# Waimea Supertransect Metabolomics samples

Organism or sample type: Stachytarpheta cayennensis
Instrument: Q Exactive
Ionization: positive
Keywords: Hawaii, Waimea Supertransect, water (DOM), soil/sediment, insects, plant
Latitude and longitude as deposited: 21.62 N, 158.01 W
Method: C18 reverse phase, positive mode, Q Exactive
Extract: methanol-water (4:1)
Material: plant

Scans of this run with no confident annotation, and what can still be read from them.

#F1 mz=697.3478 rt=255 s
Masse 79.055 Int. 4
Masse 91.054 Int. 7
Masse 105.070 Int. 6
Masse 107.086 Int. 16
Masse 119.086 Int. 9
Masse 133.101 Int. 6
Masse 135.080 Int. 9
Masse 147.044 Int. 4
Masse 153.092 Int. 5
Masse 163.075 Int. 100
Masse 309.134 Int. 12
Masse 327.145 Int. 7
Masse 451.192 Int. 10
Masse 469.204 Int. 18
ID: Fragments with one fitting formula: 135.080 C9H11O+, 133.101 C10H13+, 119.086 C9H11+, 107.086 C8H11+, 105.070 C8H9+, 91.054 C7H7+. Formula: undetermined. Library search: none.

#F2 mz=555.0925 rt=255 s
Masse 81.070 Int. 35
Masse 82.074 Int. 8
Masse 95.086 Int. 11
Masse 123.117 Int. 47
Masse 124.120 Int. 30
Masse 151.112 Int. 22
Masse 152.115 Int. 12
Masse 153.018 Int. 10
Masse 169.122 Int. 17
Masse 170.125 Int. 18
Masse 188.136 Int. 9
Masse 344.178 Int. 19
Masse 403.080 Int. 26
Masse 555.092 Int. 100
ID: C30H19O11+; most likely C30H18O11 as [M+H]+. No structure assigned.

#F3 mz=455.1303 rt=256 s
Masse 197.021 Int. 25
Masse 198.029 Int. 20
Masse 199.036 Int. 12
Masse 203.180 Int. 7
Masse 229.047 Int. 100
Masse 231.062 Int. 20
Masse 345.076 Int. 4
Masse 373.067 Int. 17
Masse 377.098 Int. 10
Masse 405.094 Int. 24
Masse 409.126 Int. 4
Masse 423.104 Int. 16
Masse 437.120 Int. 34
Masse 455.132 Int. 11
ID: Best ion formula, uncertain: C22H24NaO9+. (p = 0.66).
Fragment ions: m/z 455.132 precursor; m/z 437.120 C22H22NaO8+ (loss of H2O); m/z 423.104 C21H20NaO8+ (loss of CH4O); m/z 345.076 C21H13O5+ (loss of CH11NaO4); m/z 231.062 C11H12NaO4+; m/z 229.047 C11H10NaO4+; m/z 199.036 C10H8NaO3+; m/z 198.029 C10H7NaO3+•; m/z 197.021 C10H6NaO3+

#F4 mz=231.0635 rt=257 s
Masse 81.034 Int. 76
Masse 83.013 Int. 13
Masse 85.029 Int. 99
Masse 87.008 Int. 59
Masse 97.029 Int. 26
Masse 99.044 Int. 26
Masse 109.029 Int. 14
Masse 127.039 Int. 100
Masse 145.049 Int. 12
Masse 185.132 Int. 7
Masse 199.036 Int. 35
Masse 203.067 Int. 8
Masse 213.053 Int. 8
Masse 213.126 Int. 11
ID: Fragments with one fitting formula: 127.039 C6H7O3+, 109.029 C6H5O2+, 99.044 C5H7O2+, 97.029 C5H5O2+, 87.008 C3H3O3+, 85.029 C4H5O2+, 83.013 C4H3O2+, 81.034 C5H5O+. Formula: undetermined. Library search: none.

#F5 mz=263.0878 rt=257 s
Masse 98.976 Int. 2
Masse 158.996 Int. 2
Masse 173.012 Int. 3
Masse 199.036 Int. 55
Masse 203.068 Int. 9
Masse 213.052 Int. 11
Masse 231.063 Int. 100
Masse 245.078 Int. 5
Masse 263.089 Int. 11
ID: Losses from the precursor: CH4O to 231.063. Formula candidates: C10H19N2O2S2+ (81% of fragment height). Assuming C10H19N2O2S2+: peaks explained: 245.078 C10H17N2OS2+, 231.063 C9H15N2OS2+, 213.052 C9H13N2S2+, 203.068 C8H15N2S2+, 199.036 C8H11N2S2+. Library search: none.

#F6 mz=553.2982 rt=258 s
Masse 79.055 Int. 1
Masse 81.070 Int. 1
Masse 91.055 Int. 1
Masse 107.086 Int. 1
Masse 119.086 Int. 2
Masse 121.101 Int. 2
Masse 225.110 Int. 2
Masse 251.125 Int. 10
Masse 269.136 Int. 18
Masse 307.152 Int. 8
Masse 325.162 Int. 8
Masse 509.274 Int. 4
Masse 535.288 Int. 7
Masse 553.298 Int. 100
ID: Best ion formula, uncertain: C27H46NaO10+.
Fragment ions: m/z 553.298 precursor; m/z 535.288 C27H44NaO9+ (loss of H2O); m/z 325.162 C15H26NaO6+; m/z 307.152 C15H24NaO5+; m/z 269.136 C12H22NaO5+; m/z 251.125 C12H20NaO4+; m/z 225.110 C10H18NaO4+; m/z 121.101 C9H13+; m/z 119.086 C9H11+; m/z 107.086 C8H11+; m/z 91.055 C7H7+; m/z 81.070 C6H9+; m/z 79.055 C6H7+

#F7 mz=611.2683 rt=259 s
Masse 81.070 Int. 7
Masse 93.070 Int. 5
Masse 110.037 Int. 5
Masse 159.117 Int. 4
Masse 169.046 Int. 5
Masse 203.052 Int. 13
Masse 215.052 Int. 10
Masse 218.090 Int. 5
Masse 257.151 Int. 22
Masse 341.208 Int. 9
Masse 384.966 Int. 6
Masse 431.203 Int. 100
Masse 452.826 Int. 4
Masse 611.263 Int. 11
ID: Best ion formula, uncertain: C28H44NaO13+. (p = 0.70).
Fragment ions: m/z 611.263 precursor; m/z 431.203 C22H32NaO7+ (loss of C6H12O6); m/z 341.208 C20H30NaO3+; m/z 257.151 C15H22NaO2+; m/z 215.052 C7H12NaO6+; m/z 203.052 C6H12NaO6+; m/z 169.046 C6H10NaO4+; m/z 159.117 C12H15+; m/z 93.070 C7H9+; m/z 81.070 C6H9+

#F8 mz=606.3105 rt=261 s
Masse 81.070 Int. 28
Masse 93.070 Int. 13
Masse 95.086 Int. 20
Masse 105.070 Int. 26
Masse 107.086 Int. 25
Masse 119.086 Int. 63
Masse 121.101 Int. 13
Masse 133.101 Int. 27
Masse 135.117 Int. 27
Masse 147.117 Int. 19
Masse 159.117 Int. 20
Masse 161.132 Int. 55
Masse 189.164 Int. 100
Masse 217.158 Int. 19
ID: Best ion formula, uncertain: C28H48NO13+. (p = 0.50).
Fragment ions: m/z 217.158 C15H21O+; m/z 189.164 C14H21+; m/z 161.132 C12H17+; m/z 159.117 C12H15+; m/z 147.117 C11H15+; m/z 135.117 C10H15+; m/z 133.101 C10H13+; m/z 121.101 C9H13+; m/z 119.086 C9H11+; m/z 107.086 C8H11+; m/z 105.070 C8H9+; m/z 95.086 C7H11+; m/z 93.070 C7H9+; m/z 81.070 C6H9+

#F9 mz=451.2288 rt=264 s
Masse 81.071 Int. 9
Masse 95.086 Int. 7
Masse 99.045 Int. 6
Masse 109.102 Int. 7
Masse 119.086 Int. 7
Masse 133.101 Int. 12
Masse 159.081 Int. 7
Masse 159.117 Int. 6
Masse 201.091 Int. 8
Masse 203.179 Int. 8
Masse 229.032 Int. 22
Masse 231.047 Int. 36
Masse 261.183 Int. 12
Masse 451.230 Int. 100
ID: C22H36NaO8+; most likely C22H36O8 as [M+Na]+. No structure assigned. (p = 0.83).
Fragment ions: m/z 451.230 precursor; m/z 261.183 C15H26NaO2+ (loss of C7H10O6); m/z 231.047 C7H12NaO7+; m/z 229.032 C7H10NaO7+; m/z 203.179 C15H23+; m/z 201.091 C13H13O2+; m/z 159.117 C12H15+; m/z 159.081 C11H11O+; m/z 133.101 C10H13+; m/z 119.086 C9H11+; m/z 109.102 C8H13+; m/z 99.045 C5H7O2+; m/z 95.086 C7H11+; m/z 81.071 C6H9+

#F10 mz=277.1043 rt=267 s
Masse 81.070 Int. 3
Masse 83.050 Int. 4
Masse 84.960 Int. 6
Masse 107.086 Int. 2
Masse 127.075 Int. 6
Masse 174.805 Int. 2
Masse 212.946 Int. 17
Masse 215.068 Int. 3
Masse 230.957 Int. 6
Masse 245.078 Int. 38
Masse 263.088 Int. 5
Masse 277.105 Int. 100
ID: C13H18NaO5+; most likely C13H18O5 as [M+Na]+. No structure assigned. (p = 0.71).
Fragment ions: m/z 277.105 precursor; m/z 263.088 C12H16NaO5+ (loss of CH2); m/z 245.078 C12H14NaO4+ (loss of CH4O); m/z 215.068 C11H12NaO3+ (loss of C2H6O2); m/z 127.075 C7H11O2+ (loss of C6H7NaO3); m/z 107.086 C8H11+ (loss of C5H7NaO5); m/z 83.050 C5H7O+ (loss of C8H11NaO4); m/z 81.070 C6H9+ (loss of C7H9NaO5)

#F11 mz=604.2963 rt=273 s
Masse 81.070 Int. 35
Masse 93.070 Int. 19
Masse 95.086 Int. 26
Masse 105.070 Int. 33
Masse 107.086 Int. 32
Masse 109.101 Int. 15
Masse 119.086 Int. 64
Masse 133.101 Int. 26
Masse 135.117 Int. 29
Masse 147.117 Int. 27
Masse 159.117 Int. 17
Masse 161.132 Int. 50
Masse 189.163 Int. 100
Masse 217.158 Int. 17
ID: Best ion formula, uncertain: C28H46NO13+. This ion alone may not settle the call. (p = 0.71).
Fragment ions: m/z 217.158 C15H21O+; m/z 189.163 C14H21+; m/z 161.132 C12H17+; m/z 159.117 C12H15+; m/z 147.117 C11H15+; m/z 135.117 C10H15+; m/z 133.101 C10H13+; m/z 119.086 C9H11+; m/z 109.101 C8H13+; m/z 107.086 C8H11+; m/z 105.070 C8H9+; m/z 95.086 C7H11+; m/z 93.070 C7H9+; m/z 81.070 C6H9+

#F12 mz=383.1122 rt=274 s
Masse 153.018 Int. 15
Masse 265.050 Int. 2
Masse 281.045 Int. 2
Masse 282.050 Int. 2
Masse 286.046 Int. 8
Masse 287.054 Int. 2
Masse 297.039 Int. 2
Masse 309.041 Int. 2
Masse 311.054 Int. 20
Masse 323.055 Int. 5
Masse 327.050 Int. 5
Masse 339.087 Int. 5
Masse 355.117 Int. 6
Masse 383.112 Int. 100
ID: C21H19O7+; most likely C21H18O7 as [M+H]+. No structure assigned. (p = 0.81).
Fragment ions: m/z 383.112 precursor; m/z 355.117 C20H19O6+ (loss of CO); m/z 339.087 C19H15O6+ (loss of C2H4O); m/z 327.050 C17H11O7+ (loss of C4H8); m/z 323.055 C18H11O6+ (loss of C3H8O); m/z 311.054 C17H11O6+ (loss of C4H8O); m/z 297.039 C16H9O6+ (loss of C5H10O); m/z 281.045 C16H9O5+ (loss of C5H10O2); m/z 265.050 C16H9O4+ (loss of C5H10O3); m/z 153.018 C7H5O4+

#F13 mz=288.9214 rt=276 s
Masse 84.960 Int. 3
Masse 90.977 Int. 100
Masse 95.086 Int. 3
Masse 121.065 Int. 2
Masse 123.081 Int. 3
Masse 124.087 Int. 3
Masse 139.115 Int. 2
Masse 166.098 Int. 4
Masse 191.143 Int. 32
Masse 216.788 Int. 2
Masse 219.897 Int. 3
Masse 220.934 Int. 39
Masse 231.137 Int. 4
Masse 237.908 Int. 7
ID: Likely inorganic or metal-containing ion. (p = 0.80)

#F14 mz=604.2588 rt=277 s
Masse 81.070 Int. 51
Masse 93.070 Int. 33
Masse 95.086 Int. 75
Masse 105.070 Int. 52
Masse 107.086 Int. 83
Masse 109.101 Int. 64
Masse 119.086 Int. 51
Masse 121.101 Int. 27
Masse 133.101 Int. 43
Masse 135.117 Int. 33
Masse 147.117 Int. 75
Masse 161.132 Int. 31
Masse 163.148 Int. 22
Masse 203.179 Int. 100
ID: C27H42NO14+; most likely C27H38O14 as [M+NH4]+. No structure assigned. (p = 0.78).
Fragment ions: m/z 203.179 C15H23+; m/z 163.148 C12H19+; m/z 161.132 C12H17+; m/z 147.117 C11H15+; m/z 135.117 C10H15+; m/z 133.101 C10H13+; m/z 121.101 C9H13+; m/z 119.086 C9H11+; m/z 109.101 C8H13+; m/z 107.086 C8H11+; m/z 105.070 C8H9+; m/z 95.086 C7H11+; m/z 93.070 C7H9+; m/z 81.070 C6H9+

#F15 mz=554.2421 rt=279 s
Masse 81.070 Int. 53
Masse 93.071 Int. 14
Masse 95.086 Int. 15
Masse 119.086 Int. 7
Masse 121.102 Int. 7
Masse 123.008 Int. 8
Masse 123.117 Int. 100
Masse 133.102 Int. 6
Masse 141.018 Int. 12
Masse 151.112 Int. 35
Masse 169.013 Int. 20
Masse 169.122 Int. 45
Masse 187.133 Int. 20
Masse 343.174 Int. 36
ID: Fragments with one fitting formula: 169.122 C10H17O2+, 151.112 C10H15O+, 141.018 C6H5O4+, 133.102 C10H13+, 123.117 C9H15+, 121.102 C9H13+, 119.086 C9H11+, 95.086 C7H11+, 81.070 C6H9+. Formula: undetermined. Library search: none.

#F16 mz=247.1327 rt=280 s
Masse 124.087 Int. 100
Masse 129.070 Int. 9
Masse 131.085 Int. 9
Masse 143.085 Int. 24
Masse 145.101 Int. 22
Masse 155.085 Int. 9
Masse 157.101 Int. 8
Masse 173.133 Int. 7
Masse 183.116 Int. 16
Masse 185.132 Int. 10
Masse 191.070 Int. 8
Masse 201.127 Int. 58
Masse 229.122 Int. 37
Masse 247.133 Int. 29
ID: The ion is C15H19O3+. (p = 1.00).
Fragment ions: m/z 247.133 precursor; m/z 229.122 C15H17O2+ (loss of H2O); m/z 201.127 C14H17O+ (loss of CH2O2); m/z 191.070 C11H11O3+ (loss of C4H8); m/z 185.132 C14H17+ (loss of CH2O3); m/z 183.116 C14H15+ (loss of CH2O2 + H2O); m/z 173.133 C13H17+ (loss of C2H2O3); m/z 157.101 C12H13+ (loss of C3H6O3); m/z 155.085 C12H11+ (loss of C3H8O3); m/z 145.101 C11H13+ (loss of C4H6O3); m/z 143.085 C11H11+ (loss of C4H8O3); m/z 131.085 C10H11+ (loss of C5H8O3); m/z 129.070 C10H9+ (loss of C5H10O3)

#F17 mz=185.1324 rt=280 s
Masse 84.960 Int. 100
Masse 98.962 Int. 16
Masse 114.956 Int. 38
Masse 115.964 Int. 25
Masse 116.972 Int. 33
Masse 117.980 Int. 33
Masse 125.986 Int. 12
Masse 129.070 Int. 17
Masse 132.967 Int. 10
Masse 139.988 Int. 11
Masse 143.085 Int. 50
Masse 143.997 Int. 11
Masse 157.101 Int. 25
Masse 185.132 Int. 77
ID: Best ion formula, uncertain: C14H17+. May be an in-source fragment. Much of the strong signal is not assigned to this ion.

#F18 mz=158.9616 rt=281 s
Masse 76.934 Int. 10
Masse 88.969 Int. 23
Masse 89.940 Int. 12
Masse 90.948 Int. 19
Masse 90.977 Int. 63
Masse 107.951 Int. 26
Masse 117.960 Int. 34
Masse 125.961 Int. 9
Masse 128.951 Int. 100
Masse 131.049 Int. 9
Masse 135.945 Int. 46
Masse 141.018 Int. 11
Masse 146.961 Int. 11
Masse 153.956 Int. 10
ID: Likely inorganic or metal-containing ion. (p = 0.80)

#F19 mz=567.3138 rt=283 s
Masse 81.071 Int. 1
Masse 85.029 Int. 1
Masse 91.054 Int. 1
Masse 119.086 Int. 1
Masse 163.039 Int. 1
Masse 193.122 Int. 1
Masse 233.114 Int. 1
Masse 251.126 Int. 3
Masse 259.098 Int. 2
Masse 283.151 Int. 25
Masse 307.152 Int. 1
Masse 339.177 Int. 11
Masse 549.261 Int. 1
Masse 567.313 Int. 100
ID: C28H48NaO10+; most likely C28H48O10 as [M+Na]+. No structure assigned. This scan alone may not settle the call. (p = 0.87).
Fragment ions: m/z 567.313 precursor; m/z 339.177 C16H28NaO6+; m/z 307.152 C15H24NaO5+; m/z 283.151 C13H24NaO5+; m/z 251.126 C12H20NaO4+; m/z 193.122 C12H17O2+; m/z 163.039 C9H7O3+; m/z 91.054 C7H7+; m/z 85.029 C4H5O2+

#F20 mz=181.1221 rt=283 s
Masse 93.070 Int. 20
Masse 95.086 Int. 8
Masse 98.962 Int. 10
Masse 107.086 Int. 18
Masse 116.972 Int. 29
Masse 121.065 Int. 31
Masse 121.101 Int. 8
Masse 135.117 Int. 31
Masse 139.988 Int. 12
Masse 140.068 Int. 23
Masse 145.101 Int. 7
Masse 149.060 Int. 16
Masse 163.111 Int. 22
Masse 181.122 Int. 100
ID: [M+H]+ of C11H16O2, probably Dihydroactinidiolide, CC1(C)CCCC2(C)OC(=O)C=C12. (p = 0.87).
Possible structures for C11H16O2 [M+H]+ (probability): Dihydroactinidiolide, CC1(C)CCCC2(C)OC(=O)C=C12 87%; not listed 13%
Fragment ions: m/z 181.122 precursor; m/z 163.111 C11H15O+ (loss of H2O); m/z 145.101 C11H13+ (loss of 2 H2O); m/z 135.117 C10H15+ (loss of CH2O2); m/z 121.101 C9H13+ (loss of C2H4O2); m/z 121.065 C8H9O+ (loss of C3H8O); m/z 107.086 C8H11+ (loss of C3H6O2); m/z 95.086 C7H11+ (loss of C4H6O2); m/z 93.070 C7H9+ (loss of C4H8O2)

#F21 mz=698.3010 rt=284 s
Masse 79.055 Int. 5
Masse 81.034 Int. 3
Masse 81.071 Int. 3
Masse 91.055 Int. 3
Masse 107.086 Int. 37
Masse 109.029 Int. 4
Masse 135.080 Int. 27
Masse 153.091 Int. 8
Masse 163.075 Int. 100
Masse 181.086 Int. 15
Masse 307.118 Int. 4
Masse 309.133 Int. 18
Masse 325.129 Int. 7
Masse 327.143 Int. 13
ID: Best ion formula, uncertain: C33H48NO15+. (p = 0.66).
Fragment ions: m/z 325.129 C16H21O7+; m/z 309.133 C16H21O6+; m/z 307.118 C16H19O6+; m/z 181.086 C10H13O3+; m/z 163.075 C10H11O2+; m/z 153.091 C9H13O2+; m/z 135.080 C9H11O+; m/z 107.086 C8H11+; m/z 79.055 C6H7+

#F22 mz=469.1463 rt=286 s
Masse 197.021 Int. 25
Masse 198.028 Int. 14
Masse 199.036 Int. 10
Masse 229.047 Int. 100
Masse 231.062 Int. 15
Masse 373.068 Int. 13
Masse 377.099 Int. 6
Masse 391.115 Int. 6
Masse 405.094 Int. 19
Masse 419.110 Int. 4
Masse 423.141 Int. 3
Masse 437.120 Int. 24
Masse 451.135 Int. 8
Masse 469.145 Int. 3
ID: Best ion formula, uncertain: C23H26NaO9+. May be an in-source fragment. (p = 0.69).
Fragment ions: m/z 469.145 precursor; m/z 451.135 C23H24NaO8+ (loss of H2O); m/z 437.120 C22H22NaO8+ (loss of CH4O); m/z 391.115 C21H20NaO6+ (loss of C2H6O3); m/z 377.099 C20H18NaO6+ (loss of C3H8O3); m/z 231.062 C11H12NaO4+; m/z 229.047 C11H10NaO4+; m/z 199.036 C10H8NaO3+; m/z 198.028 C10H7NaO3+•; m/z 197.021 C10H6NaO3+

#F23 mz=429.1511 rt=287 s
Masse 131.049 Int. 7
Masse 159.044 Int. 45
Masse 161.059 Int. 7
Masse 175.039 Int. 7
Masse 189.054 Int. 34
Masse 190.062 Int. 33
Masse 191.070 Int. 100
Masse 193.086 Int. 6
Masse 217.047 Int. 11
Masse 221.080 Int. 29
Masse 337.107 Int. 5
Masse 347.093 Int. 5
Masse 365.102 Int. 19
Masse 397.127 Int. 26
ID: Formula candidates: C21H26NaO8+ (83% of fragment height). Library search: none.

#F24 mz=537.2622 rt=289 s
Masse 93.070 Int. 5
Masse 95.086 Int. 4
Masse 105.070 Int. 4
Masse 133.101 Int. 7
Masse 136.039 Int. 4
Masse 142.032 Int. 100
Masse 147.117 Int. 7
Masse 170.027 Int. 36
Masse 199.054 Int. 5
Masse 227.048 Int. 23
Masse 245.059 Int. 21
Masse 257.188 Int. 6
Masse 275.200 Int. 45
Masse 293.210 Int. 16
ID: Fragments with one fitting formula: 147.117 C11H15+, 133.101 C10H13+, 93.070 C7H9+. Formula candidates: C27H41N2O7S+ (90% of fragment height). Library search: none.

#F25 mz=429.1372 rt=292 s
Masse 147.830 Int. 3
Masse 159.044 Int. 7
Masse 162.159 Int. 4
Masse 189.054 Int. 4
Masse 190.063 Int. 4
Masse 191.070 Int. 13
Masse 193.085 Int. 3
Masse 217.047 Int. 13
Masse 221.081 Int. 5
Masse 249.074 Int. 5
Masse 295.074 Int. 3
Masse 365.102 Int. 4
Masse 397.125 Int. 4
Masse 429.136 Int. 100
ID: Best ion formula, uncertain: C17H26NaO11+. This ion alone may not settle the call. (p = 0.61).
Fragment ions: m/z 429.136 precursor; m/z 249.074 C11H14NaO5+ (loss of C6H12O6); m/z 221.081 C12H13O4+; m/z 217.047 C10H10NaO4+; m/z 193.085 C11H13O3+; m/z 191.070 C11H11O3+; m/z 190.063 C11H10O3+•; m/z 189.054 C11H9O3+; m/z 159.044 C10H7O2+

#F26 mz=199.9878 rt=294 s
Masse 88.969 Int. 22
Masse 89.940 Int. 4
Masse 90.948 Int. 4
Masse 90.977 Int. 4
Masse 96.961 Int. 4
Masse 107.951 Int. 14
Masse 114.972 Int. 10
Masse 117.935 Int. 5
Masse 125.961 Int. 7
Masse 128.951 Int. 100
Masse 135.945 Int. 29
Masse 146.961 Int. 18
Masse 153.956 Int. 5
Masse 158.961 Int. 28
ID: Likely inorganic or metal-containing ion. (p = 0.80)

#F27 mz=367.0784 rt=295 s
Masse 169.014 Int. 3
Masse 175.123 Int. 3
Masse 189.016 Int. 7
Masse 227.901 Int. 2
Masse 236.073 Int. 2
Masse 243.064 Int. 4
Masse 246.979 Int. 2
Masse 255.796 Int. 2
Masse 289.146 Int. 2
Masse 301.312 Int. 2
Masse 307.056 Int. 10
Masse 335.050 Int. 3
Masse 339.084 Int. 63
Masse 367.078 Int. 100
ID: C18H16NaO7+; most likely C18H16O7 as [M+Na]+. No structure assigned. (p = 0.85).
Fragment ions: m/z 367.078 precursor; m/z 339.084 C17H16NaO6+ (loss of CO); m/z 243.064 C14H11O4+ (loss of C4H5NaO3); m/z 189.016 C8H6NaO4+ (loss of C10H10O3); m/z 169.014 C7H5O5+ (loss of C11H11NaO2)

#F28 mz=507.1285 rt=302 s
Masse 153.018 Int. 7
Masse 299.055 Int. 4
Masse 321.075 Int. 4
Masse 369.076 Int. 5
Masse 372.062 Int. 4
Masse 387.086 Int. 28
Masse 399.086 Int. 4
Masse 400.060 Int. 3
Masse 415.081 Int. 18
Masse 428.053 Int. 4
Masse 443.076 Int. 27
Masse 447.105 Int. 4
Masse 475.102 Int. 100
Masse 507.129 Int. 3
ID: Losses from the precursor: CH4O to 475.102. Formula candidates: C27H23O10+ (84% of fragment height). Assuming C27H23O10+: fragment formulas: 475.102 C26H19O9+, 443.076 C25H15O8+, 415.081 C24H15O7+, 387.086 C23H15O6+, 369.076 C23H13O5+, 153.018 C7H5O4+. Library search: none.

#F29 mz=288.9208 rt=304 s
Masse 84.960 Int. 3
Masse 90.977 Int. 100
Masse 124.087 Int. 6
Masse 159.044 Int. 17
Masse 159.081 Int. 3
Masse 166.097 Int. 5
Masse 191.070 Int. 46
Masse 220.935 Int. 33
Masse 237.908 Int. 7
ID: Likely inorganic or metal-containing ion. This scan alone may not settle the call. (p = 0.78)
